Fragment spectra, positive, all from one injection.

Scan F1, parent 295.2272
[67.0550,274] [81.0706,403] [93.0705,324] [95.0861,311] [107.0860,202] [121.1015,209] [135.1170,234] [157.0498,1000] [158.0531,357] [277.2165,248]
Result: Small ions: 135.1170 C10H15+, 121.1015 C9H13+, 107.0860 C8H11+, 95.0861 C7H11+, 93.0705 C7H9+. Formula: undetermined. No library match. Observed at 44.9 min.

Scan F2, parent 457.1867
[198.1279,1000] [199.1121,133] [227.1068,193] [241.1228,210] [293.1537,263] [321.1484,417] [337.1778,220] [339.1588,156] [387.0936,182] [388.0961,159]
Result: Probably not a sample metabolite as such: calcium adduct ion, CaC16H35NO11+. Observed at 44.9 min.

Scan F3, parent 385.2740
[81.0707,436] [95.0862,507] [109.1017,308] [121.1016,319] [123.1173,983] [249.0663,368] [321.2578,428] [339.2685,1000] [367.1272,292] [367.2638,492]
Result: Small ions: 123.1173 C9H15+, 121.1016 C9H13+, 109.1017 C8H13+, 95.0862 C7H11+. Formula: undetermined. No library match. Observed at 44.9 min.

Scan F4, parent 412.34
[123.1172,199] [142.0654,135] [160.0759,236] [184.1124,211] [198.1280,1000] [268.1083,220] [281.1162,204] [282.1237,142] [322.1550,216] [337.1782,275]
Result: Small ions: 142.0654 C10H8N+, 123.1172 C9H15+. Formula: undetermined. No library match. Observed at 44.9 min.

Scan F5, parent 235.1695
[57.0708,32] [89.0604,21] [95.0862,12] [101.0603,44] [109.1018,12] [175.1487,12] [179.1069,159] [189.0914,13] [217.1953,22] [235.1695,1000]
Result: Small ions: 109.1018 C8H13+, 101.0603 C5H9O2+, 95.0862 C7H11+. Formula: undetermined. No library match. Observed at 44.9 min.

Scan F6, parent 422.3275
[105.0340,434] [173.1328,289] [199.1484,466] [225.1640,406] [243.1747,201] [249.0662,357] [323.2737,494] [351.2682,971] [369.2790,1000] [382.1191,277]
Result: Small ions: 173.1328 C13H17+. Formula: undetermined. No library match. Observed at 45.0 min.

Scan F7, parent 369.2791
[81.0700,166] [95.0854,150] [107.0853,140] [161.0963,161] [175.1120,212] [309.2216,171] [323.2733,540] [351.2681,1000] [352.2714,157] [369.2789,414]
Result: Small ions: 107.0853 C8H11+, 95.0854 C7H11+, 81.0700 C6H9+. Formula: undetermined. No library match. Observed at 45.0 min.

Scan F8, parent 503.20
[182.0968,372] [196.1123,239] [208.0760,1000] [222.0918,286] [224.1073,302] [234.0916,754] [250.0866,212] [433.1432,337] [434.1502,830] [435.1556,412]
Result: Formula: undetermined. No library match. Observed at 45.0 min.

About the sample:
Species: Aspergillus terreus
Acquired on: Q Exactive
Study: FAC-MS A terreus
